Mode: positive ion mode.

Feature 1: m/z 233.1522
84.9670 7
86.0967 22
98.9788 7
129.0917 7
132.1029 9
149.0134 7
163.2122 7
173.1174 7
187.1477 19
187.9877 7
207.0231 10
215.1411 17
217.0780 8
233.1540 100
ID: Ion formula C10H21N2O4+; adduct and structure open. A better scan would help confirm this. RT = 1.3 min

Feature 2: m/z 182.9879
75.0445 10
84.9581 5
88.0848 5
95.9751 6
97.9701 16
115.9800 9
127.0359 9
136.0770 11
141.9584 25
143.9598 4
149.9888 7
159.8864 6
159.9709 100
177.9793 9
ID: Reads as inorganic or metal-containing ion. (p = 0.80). RT = 1.1 min

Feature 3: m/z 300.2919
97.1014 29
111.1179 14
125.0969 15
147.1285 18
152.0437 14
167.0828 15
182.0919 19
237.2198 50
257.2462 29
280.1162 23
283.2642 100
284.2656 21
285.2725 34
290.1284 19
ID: Best ion formula, uncertain: C18H38NO2+. RT = 1.2 min

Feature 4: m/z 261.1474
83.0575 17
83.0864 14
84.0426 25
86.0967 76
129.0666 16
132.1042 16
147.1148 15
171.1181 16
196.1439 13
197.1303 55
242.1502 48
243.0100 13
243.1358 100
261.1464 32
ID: Best ion formula, uncertain: C11H21N2O5+. A better scan would help confirm this. (p = 0.67). RT = 1.1 min.
Annotated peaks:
83.0864 = C6H11+
86.0967 = C5H12N+
129.0666 = C5H9N2O2+
132.1042 = C6H14NO2+
147.1148 = C6H15N2O2+
197.1303 = C10H17N2O2+ (CH2O2 + H2O lost)
243.1358 = C11H19N2O4+ (H2O lost)
261.1464 = C11H21N2O5+ (precursor)

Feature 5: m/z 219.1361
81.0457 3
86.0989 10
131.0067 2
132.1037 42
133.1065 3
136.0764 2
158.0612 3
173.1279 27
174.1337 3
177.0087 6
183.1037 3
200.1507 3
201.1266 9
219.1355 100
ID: C9H19N2O4+; most likely C9H18N2O4 as [M+H]+. No structure assigned. Class: Carboxylic acids and derivatives. (p = 0.83). RT = 1.2 min.
Annotated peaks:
81.0457 = C4H5N2+
132.1037 = C6H14NO2+ (C3H5NO2 lost)
136.0764 = C8H10NO+ (CH9NO3 lost)
173.1279 = C8H17N2O2+ (CH2O2 lost)
201.1266 = C9H17N2O3+ (H2O lost)
219.1355 = C9H19N2O4+ (precursor)
Ranked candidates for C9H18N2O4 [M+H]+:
0.20 Serylleucine, CC(C)CC(NC(=O)C(N)CO)C(=O)O
0.08 CC(C)CC(NC(=O)C(O)CN)C(=O)O
0.72 something else

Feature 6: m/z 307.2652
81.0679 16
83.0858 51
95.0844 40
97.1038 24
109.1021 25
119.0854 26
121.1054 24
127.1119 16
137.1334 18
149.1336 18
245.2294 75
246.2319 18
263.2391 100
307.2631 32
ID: Best ion formula, uncertain: C20H35O2+. (p = 0.88). RT = 1.2 min.
Annotated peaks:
83.0858 = C6H11+
95.0844 = C7H11+
109.1021 = C8H13+
119.0854 = C9H11+
127.1119 = C8H15O+
137.1334 = C10H17+
149.1336 = C11H17+
245.2294 = C18H29+ (C2H6O2 lost)
263.2391 = C18H31O+ (C2H4O lost)
307.2631 = C20H35O2+ (precursor)

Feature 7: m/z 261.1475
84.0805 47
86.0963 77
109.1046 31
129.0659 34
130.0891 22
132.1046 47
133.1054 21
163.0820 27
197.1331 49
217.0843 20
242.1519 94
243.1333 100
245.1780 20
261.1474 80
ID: Best ion formula, uncertain: C11H21N2O5+. A better scan would help confirm this. RT = 1.1 min

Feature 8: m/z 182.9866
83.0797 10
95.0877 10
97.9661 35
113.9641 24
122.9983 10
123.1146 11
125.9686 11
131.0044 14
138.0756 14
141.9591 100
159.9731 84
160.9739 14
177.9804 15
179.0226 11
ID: Reads as inorganic or metal-containing ion. (p = 0.80). RT = 1.2 min

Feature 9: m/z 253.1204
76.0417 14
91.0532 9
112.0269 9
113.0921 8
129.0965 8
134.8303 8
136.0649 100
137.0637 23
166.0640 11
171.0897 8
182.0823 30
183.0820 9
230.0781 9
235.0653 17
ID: Best ion formula, uncertain: C12H17N2O4+. A better scan would help confirm this. (p = 0.69). RT = 1.2 min.
Annotated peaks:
76.0417 = C2H6NO2+
91.0532 = C7H7+
182.0823 = C9H12NO3+ (C3H5NO lost)
Ranked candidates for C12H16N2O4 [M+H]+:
0.08 CC(N)C(=O)NC(Cc1ccc(O)cc1)C(=O)O
0.03 H-Phe-Ser-OH, NC(Cc1ccccc1)C(=O)NC(CO)C(=O)O
0.89 something else

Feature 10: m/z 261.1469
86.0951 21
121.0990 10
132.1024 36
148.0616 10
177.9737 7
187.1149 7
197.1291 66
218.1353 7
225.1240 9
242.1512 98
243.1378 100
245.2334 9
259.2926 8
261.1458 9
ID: Tentatively gamma-Glutamylleucine, CC(C)CC(NC(=O)CCC(N)C(=O)O)C(=O)O or a related isomer (C11H20N2O5, [M+H]+). A better scan would help confirm this. (p = 0.53). RT = 1.2 min.
Annotated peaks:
86.0951 = C5H12N+
121.0990 = C4H13N2O2+
132.1024 = C6H14NO2+
148.0616 = C5H10NO4+
197.1291 = C10H17N2O2+ (CH2O2 + H2O lost)
225.1240 = C11H17N2O3+ (2 H2O lost)
243.1378 = C11H19N2O4+ (H2O lost)
261.1458 = C11H21N2O5+ (precursor)
Ranked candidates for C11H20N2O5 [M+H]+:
0.31 gamma-Glutamylleucine, CC(C)CC(NC(=O)CCC(N)C(=O)O)C(=O)O
0.69 something else

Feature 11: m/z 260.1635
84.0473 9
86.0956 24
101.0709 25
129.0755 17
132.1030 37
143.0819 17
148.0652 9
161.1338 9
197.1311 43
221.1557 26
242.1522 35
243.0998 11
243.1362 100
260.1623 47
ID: Best ion formula, uncertain: C11H22N3O4+. A better scan would help confirm this. (p = 0.78). RT = 1.3 min.
Annotated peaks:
86.0956 = C5H12N+
101.0709 = C4H9N2O+
132.1030 = C6H14NO2+
143.0819 = C6H11N2O2+
197.1311 = C10H17N2O2+ (CH5NO2 lost)
242.1522 = C11H20N3O3+ (H2O lost)
243.1362 = C11H19N2O4+ (NH3 lost)
260.1623 = C11H22N3O4+ (precursor)
Ranked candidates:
0.15 Pyroglutamylleucine, CC(C)CC(NC(=O)C1CCC(=O)N1)C(=O)O as [M+NH4]+
0.03 CC(C)CC(NC(=O)CCC(N)C(N)=O)C(=O)O as [M+H]+ (in silico)
0.82 something else

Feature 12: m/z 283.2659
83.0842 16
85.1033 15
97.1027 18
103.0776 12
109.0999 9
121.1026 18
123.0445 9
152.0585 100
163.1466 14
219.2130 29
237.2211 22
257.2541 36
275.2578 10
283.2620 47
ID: Best ion formula, uncertain: C18H35O2+. RT = 1.2 min

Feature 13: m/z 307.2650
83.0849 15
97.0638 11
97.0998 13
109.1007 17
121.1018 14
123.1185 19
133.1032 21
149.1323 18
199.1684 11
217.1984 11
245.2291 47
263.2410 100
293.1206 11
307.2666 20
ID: Best ion formula, uncertain: C20H35O2+. (p = 0.83). RT = 1.2 min.
Annotated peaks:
83.0849 = C6H11+
97.0638 = C6H9O+
109.1007 = C8H13+
121.1018 = C9H13+
123.1185 = C9H15+
133.1032 = C10H13+
149.1323 = C11H17+
199.1684 = C12H23O2+
217.1984 = C16H25+ (C4H10O2 lost)
245.2291 = C18H29+ (C2H6O2 lost)
263.2410 = C18H31O+ (C2H4O lost)
307.2666 = C20H35O2+ (precursor)

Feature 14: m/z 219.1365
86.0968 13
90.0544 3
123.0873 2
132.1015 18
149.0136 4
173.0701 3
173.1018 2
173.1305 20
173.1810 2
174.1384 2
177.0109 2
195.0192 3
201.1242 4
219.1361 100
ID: C9H19N2O4+; most likely C9H18N2O4 as [M+H]+. No structure assigned. A better scan would help confirm this. (p = 0.77). RT = 1.2 min.
Annotated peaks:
86.0968 = C5H12N+
90.0544 = C3H8NO2+
132.1015 = C6H14NO2+ (C3H5NO2 lost)
173.1305 = C8H17N2O2+ (CH2O2 lost)
201.1242 = C9H17N2O3+ (H2O lost)
219.1361 = C9H19N2O4+ (precursor)
Ranked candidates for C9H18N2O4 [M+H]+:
0.16 Serylleucine, CC(C)CC(NC(=O)C(N)CO)C(=O)O
0.06 CC(C)CC(NC(=O)C(O)CN)C(=O)O
0.78 something else

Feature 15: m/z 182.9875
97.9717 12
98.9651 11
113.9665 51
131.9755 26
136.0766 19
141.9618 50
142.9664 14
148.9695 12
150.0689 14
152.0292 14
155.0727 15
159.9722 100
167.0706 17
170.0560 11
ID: Reads as inorganic or metal-containing ion. (p = 0.80). RT = 1.2 min

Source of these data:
Organism or sample type: Mus musculus
Acquired on: maXis
Preparation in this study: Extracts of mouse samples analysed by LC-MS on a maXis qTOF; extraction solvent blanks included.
Genotype: Cd8a knockout
Model: MUP-uPA
Project: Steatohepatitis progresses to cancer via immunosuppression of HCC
